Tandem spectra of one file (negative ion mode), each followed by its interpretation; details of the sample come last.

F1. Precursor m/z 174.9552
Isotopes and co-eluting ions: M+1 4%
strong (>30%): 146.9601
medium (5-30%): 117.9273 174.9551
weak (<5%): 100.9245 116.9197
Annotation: Reads as inorganic or metal-containing ion. It comes off at 7.2 min. Energy setting: 21.5.

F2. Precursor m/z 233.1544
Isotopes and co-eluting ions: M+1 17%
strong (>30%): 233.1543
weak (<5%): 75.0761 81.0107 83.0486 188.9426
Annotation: Ion formula probably C15H21O2-. This scan alone may not settle the call. It comes off at 7.1 min. Energy setting: 21.5.

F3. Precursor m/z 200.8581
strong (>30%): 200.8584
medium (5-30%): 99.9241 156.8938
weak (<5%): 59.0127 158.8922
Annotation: Reads as inorganic or metal-containing ion. It comes off at 7.0 min. Energy setting: 21.5.

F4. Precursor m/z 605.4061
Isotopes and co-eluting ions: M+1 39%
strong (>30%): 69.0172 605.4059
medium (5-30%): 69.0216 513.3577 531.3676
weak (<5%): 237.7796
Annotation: Ion formula probably C35H57O8-. It comes off at 7.0 min. Energy setting: 21.5.

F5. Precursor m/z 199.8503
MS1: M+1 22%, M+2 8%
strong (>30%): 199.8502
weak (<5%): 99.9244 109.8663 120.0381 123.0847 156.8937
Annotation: Reads as inorganic or metal-containing ion. It comes off at 7.2 min. Energy setting: 21.5.

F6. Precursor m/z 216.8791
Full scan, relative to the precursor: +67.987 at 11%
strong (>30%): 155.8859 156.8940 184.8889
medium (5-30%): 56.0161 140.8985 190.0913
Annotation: Reads as inorganic or metal-containing ion. It comes off at 7.1 min. Energy setting: 21.5.

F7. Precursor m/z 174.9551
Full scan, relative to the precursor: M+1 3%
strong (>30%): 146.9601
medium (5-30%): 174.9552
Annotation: Reads as inorganic or metal-containing ion. It comes off at 7.0 min. Energy setting: 21.5.

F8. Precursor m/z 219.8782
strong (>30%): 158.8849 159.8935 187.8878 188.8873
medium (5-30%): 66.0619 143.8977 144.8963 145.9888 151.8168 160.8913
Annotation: Reads as inorganic or metal-containing ion. It comes off at 7.1 min. Energy setting: 21.5.

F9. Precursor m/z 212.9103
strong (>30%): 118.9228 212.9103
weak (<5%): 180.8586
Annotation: Reads as inorganic or metal-containing ion. It comes off at 7.1 min. Energy setting: 21.5.

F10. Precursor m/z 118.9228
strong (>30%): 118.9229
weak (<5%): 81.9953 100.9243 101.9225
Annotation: Reads as inorganic or metal-containing ion. This scan alone may not settle the call. It comes off at 7.0 min. Energy setting: 21.5.

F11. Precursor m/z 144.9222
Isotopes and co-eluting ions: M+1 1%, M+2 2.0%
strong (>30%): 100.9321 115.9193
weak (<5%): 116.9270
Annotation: Reads as inorganic or metal-containing ion. It comes off at 7.1 min. Energy setting: 21.5.

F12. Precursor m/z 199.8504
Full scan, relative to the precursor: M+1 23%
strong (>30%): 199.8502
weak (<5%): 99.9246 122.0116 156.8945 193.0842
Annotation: Reads as inorganic or metal-containing ion. This scan alone may not settle the call. It comes off at 7.0 min. Energy setting: 21.5.

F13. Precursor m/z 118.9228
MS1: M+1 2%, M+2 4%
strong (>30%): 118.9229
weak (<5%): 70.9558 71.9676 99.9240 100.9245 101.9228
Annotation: Reads as inorganic or metal-containing ion. This scan alone may not settle the call. It comes off at 7.1 min. Energy setting: 21.5.

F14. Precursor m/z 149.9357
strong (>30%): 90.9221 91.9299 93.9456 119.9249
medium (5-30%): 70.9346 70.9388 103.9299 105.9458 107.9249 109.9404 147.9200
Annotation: Reads as inorganic or metal-containing ion. It comes off at 7.1 min. Energy setting: 21.5.

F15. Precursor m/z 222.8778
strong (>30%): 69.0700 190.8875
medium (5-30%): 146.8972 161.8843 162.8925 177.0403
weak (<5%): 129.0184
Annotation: Reads as inorganic or metal-containing ion. It comes off at 7.1 min. Energy setting: 21.5.

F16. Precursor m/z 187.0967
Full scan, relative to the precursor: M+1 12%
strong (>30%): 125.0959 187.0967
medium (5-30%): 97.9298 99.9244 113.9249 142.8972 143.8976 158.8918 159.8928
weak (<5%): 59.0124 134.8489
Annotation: Reads as inorganic or metal-containing ion. This scan alone may not settle the call. It comes off at 7.0 min. Energy setting: 21.5.

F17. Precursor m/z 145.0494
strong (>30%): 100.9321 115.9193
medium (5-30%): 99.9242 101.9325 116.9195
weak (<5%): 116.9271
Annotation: Reads as inorganic or metal-containing ion. The spectrum may be mixed. It comes off at 7.1 min. Energy setting: 21.5.

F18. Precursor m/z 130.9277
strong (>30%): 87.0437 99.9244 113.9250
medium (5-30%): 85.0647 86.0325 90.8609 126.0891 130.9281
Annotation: Reads as inorganic or metal-containing ion. It comes off at 7.0 min. Energy setting: 21.5.

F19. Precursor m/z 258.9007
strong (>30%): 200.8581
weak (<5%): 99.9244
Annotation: Reads as inorganic or metal-containing ion. This scan alone may not settle the call. It comes off at 7.1 min. Energy setting: 21.5.

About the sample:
Organism or sample type: Solanum lycopersicum
Instrument: Thermo Q Exactive Plus Orbitrap
Material: roots
Extract: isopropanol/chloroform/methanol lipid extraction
Method: C30 reversed phase, negative mode
Treatment: control (no waterlogging)
Strain: Moneymaker
This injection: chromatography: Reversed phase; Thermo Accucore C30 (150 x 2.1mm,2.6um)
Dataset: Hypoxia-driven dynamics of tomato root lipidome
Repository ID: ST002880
